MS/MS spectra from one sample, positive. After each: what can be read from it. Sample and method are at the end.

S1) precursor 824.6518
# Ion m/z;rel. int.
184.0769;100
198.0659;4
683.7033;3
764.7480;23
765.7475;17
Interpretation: Best ion formula, uncertain: C48H91NO7P+. Retention time: 1386 s.

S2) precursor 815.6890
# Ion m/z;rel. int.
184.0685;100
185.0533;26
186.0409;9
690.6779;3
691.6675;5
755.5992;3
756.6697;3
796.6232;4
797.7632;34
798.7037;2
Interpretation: Best ion formula, uncertain: C47H94N2O6P+. What was isolated is the M+2 isotope of that ion. Retention time: 1384 s.

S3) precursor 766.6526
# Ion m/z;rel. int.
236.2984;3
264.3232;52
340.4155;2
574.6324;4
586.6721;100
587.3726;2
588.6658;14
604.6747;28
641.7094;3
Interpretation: The ion is C46H88NO7+. A better scan would help confirm this. Some main peaks are unassigned, so the spectrum may be mixed. Retention time: 1415 s.

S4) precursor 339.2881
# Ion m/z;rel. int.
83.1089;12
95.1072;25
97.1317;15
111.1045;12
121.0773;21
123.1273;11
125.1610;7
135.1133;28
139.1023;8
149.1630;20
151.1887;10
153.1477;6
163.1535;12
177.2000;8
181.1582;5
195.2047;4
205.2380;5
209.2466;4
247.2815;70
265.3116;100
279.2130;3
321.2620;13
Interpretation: Best ion formula, uncertain: C21H39O3+. A better scan would help confirm this. Retention time: 1411 s.

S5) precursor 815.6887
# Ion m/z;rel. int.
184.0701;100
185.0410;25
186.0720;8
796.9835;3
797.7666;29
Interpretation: Best ion formula, uncertain: C47H94N2O6P+. What was isolated is the M+2 isotope of that ion. Retention time: 1410 s.

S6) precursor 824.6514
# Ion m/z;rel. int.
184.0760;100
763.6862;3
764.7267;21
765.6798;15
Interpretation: Likely formula C48H90NO7P ([M+H]+, ion C48H91NO7P+). A better scan would help confirm this. Estimated probability 0.82. Retention time: 1378 s.

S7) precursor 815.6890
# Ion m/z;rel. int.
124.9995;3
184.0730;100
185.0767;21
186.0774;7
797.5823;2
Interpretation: Probably SM 42:2;O2, C47H93N2O6P, as [M+H]+. What was isolated is the M+2 isotope of that ion. Estimated probability 0.80. Retention time: 1384 s.

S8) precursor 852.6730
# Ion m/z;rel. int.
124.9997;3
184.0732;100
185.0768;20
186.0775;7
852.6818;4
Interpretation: Probably PC O-42:5, C50H92NO7P, as [M+H]+. What was isolated is the M+2 isotope of that ion. Estimated probability 0.76. Retention time: 1377 s.

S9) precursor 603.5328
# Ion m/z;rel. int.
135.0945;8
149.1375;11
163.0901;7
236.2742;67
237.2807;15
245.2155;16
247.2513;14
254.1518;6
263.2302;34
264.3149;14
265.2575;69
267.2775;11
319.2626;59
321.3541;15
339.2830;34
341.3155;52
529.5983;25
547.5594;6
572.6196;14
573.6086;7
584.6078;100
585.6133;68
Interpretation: Best ion formula, uncertain: C39H71O4+. Retention time: 1413 s.

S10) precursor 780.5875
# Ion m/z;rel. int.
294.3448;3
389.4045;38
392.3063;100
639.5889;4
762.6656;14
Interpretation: Best ion formula, uncertain: C45H83NO7P+. Estimated probability 0.61. Retention time: 1367 s.

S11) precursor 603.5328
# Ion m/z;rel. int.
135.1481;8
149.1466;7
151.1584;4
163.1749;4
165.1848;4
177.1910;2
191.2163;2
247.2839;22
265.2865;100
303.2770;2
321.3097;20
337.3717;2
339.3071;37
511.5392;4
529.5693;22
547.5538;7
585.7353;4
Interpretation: The ion is C39H71O4+. A better scan would help confirm this. Retention time: 1404 s.

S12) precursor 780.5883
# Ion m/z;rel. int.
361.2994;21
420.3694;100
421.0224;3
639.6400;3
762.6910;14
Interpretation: Best ion formula, uncertain: C45H83NO7P+. Retention time: 1386 s.

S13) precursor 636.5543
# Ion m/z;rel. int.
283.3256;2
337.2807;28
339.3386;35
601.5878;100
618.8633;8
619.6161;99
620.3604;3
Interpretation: Best ion formula, uncertain: C39H74NO5+. A better scan would help confirm this. Some main peaks are unassigned, so the spectrum may be mixed. Retention time: 1360 s.

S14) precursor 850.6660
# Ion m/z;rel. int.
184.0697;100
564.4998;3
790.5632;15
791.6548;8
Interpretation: Best ion formula, uncertain: C50H93NO7P+. Retention time: 1383 s.

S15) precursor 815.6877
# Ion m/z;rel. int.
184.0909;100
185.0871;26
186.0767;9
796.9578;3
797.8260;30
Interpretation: Best ion formula, uncertain: C47H94N2O6P+. What was isolated is the M+2 isotope of that ion. Retention time: 1393 s.

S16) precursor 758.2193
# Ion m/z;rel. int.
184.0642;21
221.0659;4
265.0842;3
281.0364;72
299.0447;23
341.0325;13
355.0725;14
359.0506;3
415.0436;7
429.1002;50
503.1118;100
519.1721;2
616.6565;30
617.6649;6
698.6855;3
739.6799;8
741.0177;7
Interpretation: Reads as siloxane background ion. A better scan would help confirm this. Estimated probability 0.93. Retention time: 1370 s.

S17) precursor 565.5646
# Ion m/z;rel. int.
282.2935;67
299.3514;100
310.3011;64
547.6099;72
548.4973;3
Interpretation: Best ion formula, uncertain: C36H73N2O2+. A better scan would help confirm this. Some main peaks are unassigned, so the spectrum may be mixed. Retention time: 1373 s.

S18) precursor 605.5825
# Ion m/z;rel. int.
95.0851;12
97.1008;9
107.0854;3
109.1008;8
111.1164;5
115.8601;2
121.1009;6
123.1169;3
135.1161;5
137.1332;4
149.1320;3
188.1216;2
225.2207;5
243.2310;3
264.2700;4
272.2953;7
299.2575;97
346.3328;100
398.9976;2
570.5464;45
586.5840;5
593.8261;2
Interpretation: Mass differences fit H2O + NH3 to 570.5464. Low-mass fragments fit 109.1008 C8H13+, 97.1008 C7H13+, 95.0851 C7H11+. No formula scored well. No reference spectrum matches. Retention time: 1363 s.

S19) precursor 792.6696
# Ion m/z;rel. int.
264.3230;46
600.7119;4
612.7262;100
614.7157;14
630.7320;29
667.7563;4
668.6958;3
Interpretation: The ion is C48H90NO7+. A better scan would help confirm this. Some main peaks are unassigned, so the spectrum may be mixed. Retention time: 1411 s.

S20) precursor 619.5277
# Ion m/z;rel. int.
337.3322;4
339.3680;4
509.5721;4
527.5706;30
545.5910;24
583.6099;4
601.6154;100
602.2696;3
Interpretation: Reads as inorganic or metal-containing ion. Estimated probability 0.80. Retention time: 1355 s.

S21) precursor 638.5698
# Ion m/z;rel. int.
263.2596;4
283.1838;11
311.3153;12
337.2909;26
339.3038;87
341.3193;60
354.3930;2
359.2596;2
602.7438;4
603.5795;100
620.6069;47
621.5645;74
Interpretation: Reads as inorganic or metal-containing ion. Estimated probability 0.80. Retention time: 1412 s.

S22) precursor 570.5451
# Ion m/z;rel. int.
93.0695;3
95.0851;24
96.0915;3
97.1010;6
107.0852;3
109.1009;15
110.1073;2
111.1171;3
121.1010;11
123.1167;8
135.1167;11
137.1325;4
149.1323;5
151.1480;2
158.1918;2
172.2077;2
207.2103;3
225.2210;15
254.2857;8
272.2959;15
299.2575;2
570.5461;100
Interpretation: Best ion formula, uncertain: C35H72NO4+. A better scan would help confirm this. Estimated probability 0.73. Retention time: 1364 s.

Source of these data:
Organism: Homo sapiens
Acquired on: LTQ Velos ETD
Method: LC-MS/MS lipidomics positive mode
Clinical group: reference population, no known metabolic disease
Material: blood plasma
Dataset: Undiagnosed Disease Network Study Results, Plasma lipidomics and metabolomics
